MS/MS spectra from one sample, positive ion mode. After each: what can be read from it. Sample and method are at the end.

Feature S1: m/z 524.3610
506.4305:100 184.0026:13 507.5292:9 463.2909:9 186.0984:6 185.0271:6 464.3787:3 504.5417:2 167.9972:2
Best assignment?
Best ion formula, uncertain: C26H53NO7P+. What was isolated is the M+2 isotope of that ion. tR 1196 s.

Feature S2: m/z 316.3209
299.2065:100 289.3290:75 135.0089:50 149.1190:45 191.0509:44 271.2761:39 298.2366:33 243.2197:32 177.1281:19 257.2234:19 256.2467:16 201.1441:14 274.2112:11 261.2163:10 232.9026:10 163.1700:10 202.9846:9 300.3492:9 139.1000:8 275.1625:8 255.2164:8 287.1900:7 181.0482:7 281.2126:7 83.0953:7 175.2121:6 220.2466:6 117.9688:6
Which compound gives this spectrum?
Best ion formula, uncertain: C19H42NO2+. tR 1198 s.

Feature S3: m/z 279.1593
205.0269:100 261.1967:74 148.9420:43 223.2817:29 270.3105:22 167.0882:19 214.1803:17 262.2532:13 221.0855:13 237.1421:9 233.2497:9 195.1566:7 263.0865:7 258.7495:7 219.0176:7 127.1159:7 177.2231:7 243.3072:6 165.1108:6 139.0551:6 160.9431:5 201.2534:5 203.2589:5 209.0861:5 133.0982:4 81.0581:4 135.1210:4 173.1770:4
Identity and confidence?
Ion formula C16H23O4+; adduct and structure open. This scan alone may not settle the call. Much of the strong signal is not assigned to this ion. tR 1204 s.

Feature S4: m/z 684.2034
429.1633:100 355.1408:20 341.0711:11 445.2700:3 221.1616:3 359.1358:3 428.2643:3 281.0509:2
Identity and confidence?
Likely siloxane background ion. This scan alone may not settle the call. tR 1209 s.

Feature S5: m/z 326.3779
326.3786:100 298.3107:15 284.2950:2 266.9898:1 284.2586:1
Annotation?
Best ion formula, uncertain: C22H48N+. This scan alone may not settle the call. tR 1212 s.

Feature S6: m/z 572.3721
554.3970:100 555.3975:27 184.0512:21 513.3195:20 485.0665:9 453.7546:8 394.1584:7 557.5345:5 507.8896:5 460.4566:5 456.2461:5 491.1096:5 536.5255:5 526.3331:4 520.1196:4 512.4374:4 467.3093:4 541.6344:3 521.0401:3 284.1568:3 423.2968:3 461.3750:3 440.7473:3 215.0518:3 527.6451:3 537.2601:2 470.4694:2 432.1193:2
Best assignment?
Ion formula C30H55NO7P+; adduct and structure open. This scan alone may not settle the call. Much of the strong signal is not assigned to this ion. tR 1214 s.

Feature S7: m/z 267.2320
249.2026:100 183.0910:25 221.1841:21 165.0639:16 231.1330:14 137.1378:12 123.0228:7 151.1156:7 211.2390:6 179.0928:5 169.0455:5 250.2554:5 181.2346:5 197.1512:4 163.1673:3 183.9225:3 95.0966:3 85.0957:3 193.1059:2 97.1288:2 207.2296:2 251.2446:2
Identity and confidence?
Best ion formula, uncertain: C17H31O2+. Much of the strong signal is not assigned to this ion. tR 1219 s.

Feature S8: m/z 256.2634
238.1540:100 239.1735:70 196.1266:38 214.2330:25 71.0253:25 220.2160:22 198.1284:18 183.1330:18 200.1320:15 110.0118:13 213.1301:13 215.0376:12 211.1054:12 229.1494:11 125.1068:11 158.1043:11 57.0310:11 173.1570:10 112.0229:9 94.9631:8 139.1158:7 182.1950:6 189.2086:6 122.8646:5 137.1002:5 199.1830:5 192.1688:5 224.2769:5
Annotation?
Best ion formula, uncertain: C16H34NO+. tR 1221 s.

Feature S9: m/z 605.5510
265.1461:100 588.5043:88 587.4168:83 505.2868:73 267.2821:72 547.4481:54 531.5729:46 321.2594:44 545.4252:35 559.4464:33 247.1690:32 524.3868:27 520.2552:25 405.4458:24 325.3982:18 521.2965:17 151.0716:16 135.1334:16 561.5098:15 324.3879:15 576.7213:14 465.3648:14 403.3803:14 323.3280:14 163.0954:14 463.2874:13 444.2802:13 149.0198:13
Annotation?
Ion formula C39H73O4+; adduct and structure open. This scan alone may not settle the call. tR 1225 s.

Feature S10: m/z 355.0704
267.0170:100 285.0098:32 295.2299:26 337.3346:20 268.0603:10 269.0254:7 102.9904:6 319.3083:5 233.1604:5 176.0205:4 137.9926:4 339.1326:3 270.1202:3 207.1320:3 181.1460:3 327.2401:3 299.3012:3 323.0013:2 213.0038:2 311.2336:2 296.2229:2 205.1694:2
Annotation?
Likely siloxane background ion. This scan alone may not settle the call. tR 1230 s.

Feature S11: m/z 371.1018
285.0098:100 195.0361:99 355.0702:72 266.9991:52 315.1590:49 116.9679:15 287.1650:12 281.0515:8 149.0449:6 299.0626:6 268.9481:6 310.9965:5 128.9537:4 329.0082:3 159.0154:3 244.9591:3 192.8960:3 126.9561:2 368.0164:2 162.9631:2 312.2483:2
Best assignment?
Likely siloxane background ion. tR 1232 s.

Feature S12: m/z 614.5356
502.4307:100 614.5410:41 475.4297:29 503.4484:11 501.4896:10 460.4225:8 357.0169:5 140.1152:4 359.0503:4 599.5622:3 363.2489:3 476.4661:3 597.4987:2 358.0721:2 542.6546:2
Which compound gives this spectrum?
Likely inorganic or metal-containing ion. This scan alone may not settle the call. tR 1236 s.

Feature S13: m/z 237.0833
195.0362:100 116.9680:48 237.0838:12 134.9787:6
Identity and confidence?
Likely calcium adduct ion: CaC8H21O3S+. tR 1236 s.

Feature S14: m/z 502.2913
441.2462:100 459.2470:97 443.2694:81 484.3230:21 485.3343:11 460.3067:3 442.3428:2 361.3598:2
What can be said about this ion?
Best ion formula, uncertain: C23H46NNaO7P+. This scan alone may not settle the call. Much of the strong signal is not assigned to this ion. tR 1240 s.

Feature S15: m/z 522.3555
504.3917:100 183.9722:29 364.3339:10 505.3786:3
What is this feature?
Ion formula C26H53NO7P+; adduct and structure open. This scan alone may not settle the call. Much of the strong signal is not assigned to this ion. tR 1248 s.

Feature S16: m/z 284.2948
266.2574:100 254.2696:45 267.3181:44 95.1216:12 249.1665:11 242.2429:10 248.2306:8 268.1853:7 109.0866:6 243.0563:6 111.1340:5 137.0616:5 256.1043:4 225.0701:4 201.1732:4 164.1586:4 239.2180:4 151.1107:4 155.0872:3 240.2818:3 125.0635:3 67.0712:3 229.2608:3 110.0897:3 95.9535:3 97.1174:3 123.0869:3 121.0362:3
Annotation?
Best ion formula, uncertain: C18H38NO+. tR 1249 s.

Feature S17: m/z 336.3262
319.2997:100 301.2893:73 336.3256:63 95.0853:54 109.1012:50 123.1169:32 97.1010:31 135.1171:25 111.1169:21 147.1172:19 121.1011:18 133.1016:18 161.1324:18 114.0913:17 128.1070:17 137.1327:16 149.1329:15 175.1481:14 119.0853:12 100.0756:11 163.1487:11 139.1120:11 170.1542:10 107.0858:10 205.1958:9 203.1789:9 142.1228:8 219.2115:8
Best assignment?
Tentatively the lipid FA 22:2 amide (C22H41NO, [M+H]+). tR 1249 s.
Peaks:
336.3256 C22H42NO+ precursor
319.2997 C22H39O+
301.2893 C22H37+
219.2115 C16H27+
205.1958 C15H25+
175.1481 C13H19+
170.1542 C10H20NO+
163.1487 C12H19+
161.1324 C12H17+
149.1329 C11H17+
147.1172 C11H15+
142.1228 C8H16NO+
139.1120 C9H15O+
137.1327 C10H17+
135.1171 C10H15+
133.1016 C10H13+
128.1070 C7H14NO+
123.1169 C9H15+
121.1011 C9H13+
119.0853 C9H11+
114.0913 C6H12NO+
111.1169 C8H15+
109.1012 C8H13+
107.0858 C8H11+
100.0756 C5H10NO+
97.1010 C7H13+
95.0853 C7H11+

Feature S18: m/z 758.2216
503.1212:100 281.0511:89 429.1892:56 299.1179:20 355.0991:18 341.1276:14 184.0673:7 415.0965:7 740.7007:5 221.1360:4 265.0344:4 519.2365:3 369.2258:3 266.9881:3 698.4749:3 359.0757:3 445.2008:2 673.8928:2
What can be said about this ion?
Likely siloxane background ion. This scan alone may not settle the call. tR 1254 s.

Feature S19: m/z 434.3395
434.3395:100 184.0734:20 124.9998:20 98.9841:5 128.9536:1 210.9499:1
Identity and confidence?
Likely formula C23H48NO4P ([M+H]+, ion C23H49NO4P+). tR 1259 s.
Peaks:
434.3395 C23H49NO4P+ precursor
184.0734 C5H15NO4P+
124.9998 C2H6O4P+
98.9841 H4O4P+
Structure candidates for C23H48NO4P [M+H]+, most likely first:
oleylphosphocholine, CCCCCCCCC=CCCCCCCCCOP(=O)([O-])OCC[N+](C)(C)C, p=0.30
none of these, p=0.70

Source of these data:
Organism: Homo sapiens
Mass spectrometer: LTQ Orbitrap Velos
Sample: material: Calu-3 2B4 cells; method: lipidomics, positive mode; treatment: MERS-CoV delta16 mutant infection; time: 0 hours
Dataset: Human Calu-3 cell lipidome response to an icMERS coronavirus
